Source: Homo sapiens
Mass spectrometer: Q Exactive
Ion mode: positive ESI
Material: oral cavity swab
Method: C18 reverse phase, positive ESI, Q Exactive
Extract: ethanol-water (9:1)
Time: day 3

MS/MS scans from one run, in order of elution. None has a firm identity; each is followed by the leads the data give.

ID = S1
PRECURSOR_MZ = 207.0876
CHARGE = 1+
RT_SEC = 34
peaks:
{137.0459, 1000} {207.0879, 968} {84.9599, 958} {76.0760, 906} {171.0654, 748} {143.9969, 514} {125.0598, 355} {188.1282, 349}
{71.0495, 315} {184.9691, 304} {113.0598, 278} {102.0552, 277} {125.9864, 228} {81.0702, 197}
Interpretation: Ion formula probably C9H11N4O2+. A better scan would help confirm this.

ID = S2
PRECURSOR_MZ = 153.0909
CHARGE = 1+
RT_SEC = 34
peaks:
{59.0497, 1000}(C3H7O+ (C6H6O lost)) {95.0493, 427}(C6H7O+ (C3H6O lost)) {130.9820, 221} {111.0442, 201}(C6H7O2+ (C3H6 lost)) {125.0597, 164}(C7H9O2+ (C2H4 lost)) {111.0805, 164}(C7H11O+ (C2H2O lost)) {107.0492, 117}(C7H7O+ (C2H6O lost)) {56.9653, 113}
{153.0917, 90}(C9H13O2+ precursor) {107.0858, 80}(C8H11+ (CH2O2 lost)) {97.0648, 72}(C6H9O+ (C3H4O lost)) {110.0602, 72} {93.0698, 70}(C7H9+ (C2H4O2 lost)) {83.0493, 69}(C5H7O+ (C4H6O lost))
Interpretation: The ion is C9H13O2+. A better scan would help confirm this.

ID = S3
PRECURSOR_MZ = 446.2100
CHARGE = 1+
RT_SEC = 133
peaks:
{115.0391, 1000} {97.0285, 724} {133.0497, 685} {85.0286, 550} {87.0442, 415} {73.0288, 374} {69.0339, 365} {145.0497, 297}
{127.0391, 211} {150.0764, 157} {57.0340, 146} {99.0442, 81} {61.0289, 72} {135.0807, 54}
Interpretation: By mass alone: 115.0391 C5H7O3+, 87.0442 C4H7O2+, 85.0286 C4H5O2+, 73.0288 C3H5O2+, 69.0339 C4H5O+, 61.0289 C2H5O2+, 57.0340 C3H5O+.

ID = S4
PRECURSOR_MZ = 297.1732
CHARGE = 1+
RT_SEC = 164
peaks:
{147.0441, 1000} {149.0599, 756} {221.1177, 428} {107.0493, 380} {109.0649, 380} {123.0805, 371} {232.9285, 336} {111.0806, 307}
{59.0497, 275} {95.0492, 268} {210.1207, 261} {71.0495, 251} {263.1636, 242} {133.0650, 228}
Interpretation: By mass alone: 59.0497 C3H7O+.

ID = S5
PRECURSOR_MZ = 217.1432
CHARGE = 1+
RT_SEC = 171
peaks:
{135.1169, 1000}(C10H15+ (CH6O4 lost)) {153.1275, 776}(C10H17O+ (CH2O2 + H2O lost)) {217.1430, 776}(C11H21O4+ precursor) {69.0703, 375}(C5H9+ (C6H12O4 lost)) {97.0650, 262}(C6H9O+ (C5H12O3 lost)) {107.0858, 226}(C8H11+ (C3H10O4 lost)) {105.0335, 224}(C7H5O+ (C4H16O3 lost)) {95.0857, 210}(C7H11+ (C4H10O4 lost))
{93.0699, 199}(C7H9+ (C4H12O4 lost)) {81.0702, 173}(C6H9+ (C5H12O4 lost)) {155.0708, 156}(C8H11O3+ (C3H10O lost)) {163.1121, 146}(C11H15O+ (3 H2O lost)) {199.1328, 145}(C11H19O3+ (H2O lost)) {83.0857, 136}(C6H11+ (C5H10O4 lost))
Interpretation: [M+H]+ of C11H20O4, probably Undecanedioic acid, O=C(O)CCCCCCCCCC(=O)O.
Possible structures for C11H20O4 [M+H]+ (probability): Undecanedioic acid, O=C(O)CCCCCCCCCC(=O)O: 0.85 | other: 0.15

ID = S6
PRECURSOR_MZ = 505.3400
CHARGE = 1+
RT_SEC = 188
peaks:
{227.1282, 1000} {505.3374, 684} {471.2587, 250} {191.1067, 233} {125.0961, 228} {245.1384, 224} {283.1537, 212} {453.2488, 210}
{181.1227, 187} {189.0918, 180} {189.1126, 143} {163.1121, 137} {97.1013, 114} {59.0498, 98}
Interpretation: By mass alone: 97.1013 C7H13+, 59.0498 C3H7O+.

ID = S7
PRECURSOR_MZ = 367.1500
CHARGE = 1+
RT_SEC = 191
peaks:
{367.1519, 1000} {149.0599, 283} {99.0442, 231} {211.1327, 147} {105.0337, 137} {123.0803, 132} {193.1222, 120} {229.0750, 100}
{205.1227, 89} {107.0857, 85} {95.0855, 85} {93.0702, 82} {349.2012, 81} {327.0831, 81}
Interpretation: Ranked ion formulas (unconfirmed): C17H23N2O7+ 0.15. By mass alone: 107.0857 C8H11+, 95.0855 C7H11+, 93.0702 C7H9+.

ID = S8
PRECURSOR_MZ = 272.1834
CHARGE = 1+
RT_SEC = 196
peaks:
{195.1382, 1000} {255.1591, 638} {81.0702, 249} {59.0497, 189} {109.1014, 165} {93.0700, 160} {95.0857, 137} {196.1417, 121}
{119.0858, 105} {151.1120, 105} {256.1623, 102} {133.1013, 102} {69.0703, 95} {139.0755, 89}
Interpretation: By mass alone: 69.0703 C5H9+, 59.0497 C3H7O+.

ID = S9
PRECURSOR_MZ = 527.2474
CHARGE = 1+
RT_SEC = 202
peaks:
{95.0493, 1000}(C6H7O+) {227.1437, 927}(C16H19O+) {169.1012, 662}(C13H13+) {59.0497, 469}(C3H7O+) {143.0858, 445}(C11H11+) {105.0698, 327}(C8H9+) {185.1324, 319}(C14H17+) {93.0700, 291}(C7H9+)
{107.0855, 287}(C8H11+) {117.0699, 282}(C9H9+) {129.0701, 257}(C10H9+) {119.0856, 235}(C9H11+) {79.0546, 234}(C6H7+) {147.0804, 229}(C10H11O+)
Interpretation: C26H39O11+; most likely C26H38O11 as [M+H]+. No structure assigned.

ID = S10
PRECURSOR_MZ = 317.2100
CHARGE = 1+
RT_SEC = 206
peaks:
{317.2109, 1000}(C20H29O3+ precursor) {183.1018, 614}(C10H15O3+ (C10H14 lost)) {125.0962, 338}(C8H13O+ (C12H16O2 lost)) {271.2054, 336}(C19H27O+ (CH2O2 lost)) {123.0805, 238}(C8H11O+ (C12H18O2 lost)) {165.0912, 238}(C10H13O2+ (C10H16O lost)) {149.0599, 229}(C9H9O2+ (C11H20O lost)) {95.0856, 190}(C7H11+)
{107.0857, 185}(C8H11+) {253.1951, 177}(C19H25+ (CH2O2 + H2O lost)) {143.1069, 175}(C8H15O2+ (C12H14O lost)) {150.0634, 174} {119.0856, 161}(C9H11+ (C11H18O3 lost)) {215.1431, 155}(C15H19O+ (C5H10O2 lost))
Interpretation: C20H29O3+; most likely C20H28O3 as [M+H]+. No structure assigned. Likely class: Prenol lipids.
Possible structures for C20H28O3 [M+H]+ (probability): C=CC1(C)C=C2C(=O)CC3C(C)(C(=O)O)CCCC3(C)C2CC1: 0.10 | C=C1C(=O)C23CCC4C(C)(C(=O)O)CCCC4(C)C2CCC1C3: 0.03 | CC(C)C1=CCC2C(=CCC3C(C)(C(=O)O)CCCC23C)C1=O: 0.03 | other: 0.84

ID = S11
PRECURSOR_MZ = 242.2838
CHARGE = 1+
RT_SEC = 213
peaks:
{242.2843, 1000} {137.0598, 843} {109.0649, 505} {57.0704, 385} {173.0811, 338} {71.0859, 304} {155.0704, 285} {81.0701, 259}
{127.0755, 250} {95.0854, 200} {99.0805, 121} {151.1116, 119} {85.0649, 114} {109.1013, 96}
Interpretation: The ion is C16H36N+. Much of the strong signal is not assigned to this ion.

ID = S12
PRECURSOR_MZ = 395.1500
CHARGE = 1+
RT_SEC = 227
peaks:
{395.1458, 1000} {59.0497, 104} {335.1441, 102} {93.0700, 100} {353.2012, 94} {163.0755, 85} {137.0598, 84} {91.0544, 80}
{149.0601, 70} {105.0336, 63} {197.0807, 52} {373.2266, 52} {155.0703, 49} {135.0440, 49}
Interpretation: By mass alone: 93.0700 C7H9+, 91.0544 C7H7+, 59.0497 C3H7O+. Often a marker: 91.0544 (benzyl or tropylium); isomers are possible.

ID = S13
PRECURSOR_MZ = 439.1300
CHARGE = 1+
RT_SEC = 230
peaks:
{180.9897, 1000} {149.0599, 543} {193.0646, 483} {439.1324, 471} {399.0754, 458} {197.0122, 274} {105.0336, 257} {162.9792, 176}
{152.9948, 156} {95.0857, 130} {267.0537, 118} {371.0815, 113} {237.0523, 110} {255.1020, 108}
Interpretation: By mass alone: 95.0857 C7H11+.

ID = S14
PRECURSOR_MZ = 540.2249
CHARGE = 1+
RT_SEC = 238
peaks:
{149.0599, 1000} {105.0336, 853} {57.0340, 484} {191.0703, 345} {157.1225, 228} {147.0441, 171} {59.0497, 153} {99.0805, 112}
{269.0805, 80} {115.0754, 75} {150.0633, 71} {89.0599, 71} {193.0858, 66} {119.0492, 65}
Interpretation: By mass alone: 89.0599 C4H9O2+, 59.0497 C3H7O+, 57.0340 C3H5O+.

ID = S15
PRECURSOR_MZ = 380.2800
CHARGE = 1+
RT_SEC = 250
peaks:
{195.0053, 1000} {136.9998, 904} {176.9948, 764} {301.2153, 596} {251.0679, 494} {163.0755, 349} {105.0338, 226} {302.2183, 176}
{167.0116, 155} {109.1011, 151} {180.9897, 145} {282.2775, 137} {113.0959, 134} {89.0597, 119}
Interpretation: Ion formula probably C22H38NO4+. Much of the strong signal is not assigned to this ion.

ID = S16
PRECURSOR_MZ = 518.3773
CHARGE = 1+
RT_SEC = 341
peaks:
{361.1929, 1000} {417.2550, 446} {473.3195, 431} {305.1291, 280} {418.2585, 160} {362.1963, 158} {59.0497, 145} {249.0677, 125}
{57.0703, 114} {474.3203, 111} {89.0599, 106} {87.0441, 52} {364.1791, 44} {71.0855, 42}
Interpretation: Mass differences fit C2H7N to 473.3195. By mass alone: 89.0599 C4H9O2+, 87.0441 C4H7O2+, 59.0497 C3H7O+, 57.0703 C4H9+.

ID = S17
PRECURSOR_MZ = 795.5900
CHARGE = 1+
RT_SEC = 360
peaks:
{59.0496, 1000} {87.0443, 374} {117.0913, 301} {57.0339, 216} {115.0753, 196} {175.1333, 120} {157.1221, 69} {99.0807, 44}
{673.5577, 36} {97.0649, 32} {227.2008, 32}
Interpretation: By mass alone: 87.0443 C4H7O2+, 59.0496 C3H7O+, 57.0339 C3H5O+.

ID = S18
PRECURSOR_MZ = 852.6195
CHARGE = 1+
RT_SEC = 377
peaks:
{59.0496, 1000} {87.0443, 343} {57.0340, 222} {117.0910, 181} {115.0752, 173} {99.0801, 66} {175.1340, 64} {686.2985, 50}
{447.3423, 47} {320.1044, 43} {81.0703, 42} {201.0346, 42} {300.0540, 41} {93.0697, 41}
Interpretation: By mass alone: 87.0443 C4H7O2+, 59.0496 C3H7O+, 57.0340 C3H5O+.

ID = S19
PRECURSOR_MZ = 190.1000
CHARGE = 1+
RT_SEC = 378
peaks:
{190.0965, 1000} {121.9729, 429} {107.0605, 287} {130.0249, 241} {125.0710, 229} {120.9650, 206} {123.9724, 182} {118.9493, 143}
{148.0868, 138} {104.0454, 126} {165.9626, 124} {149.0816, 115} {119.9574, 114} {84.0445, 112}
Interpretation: By mass alone: 84.0445 C4H6NO+. Often a marker: 84.0445 (glutamate or glutamine fragment); isomers are possible.

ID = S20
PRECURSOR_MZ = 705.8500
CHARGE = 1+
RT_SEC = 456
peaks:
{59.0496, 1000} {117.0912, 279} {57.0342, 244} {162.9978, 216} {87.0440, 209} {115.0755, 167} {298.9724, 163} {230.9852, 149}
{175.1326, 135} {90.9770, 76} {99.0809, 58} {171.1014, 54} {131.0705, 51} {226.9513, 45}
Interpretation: By mass alone: 99.0809 C6H11O+, 87.0440 C4H7O2+, 59.0496 C3H7O+, 57.0342 C3H5O+.

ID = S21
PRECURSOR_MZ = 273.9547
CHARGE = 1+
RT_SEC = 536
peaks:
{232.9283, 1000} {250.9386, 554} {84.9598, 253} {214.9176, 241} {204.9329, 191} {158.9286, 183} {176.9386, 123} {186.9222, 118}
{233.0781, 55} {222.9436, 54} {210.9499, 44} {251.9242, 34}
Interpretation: Reads as inorganic or metal-containing ion.
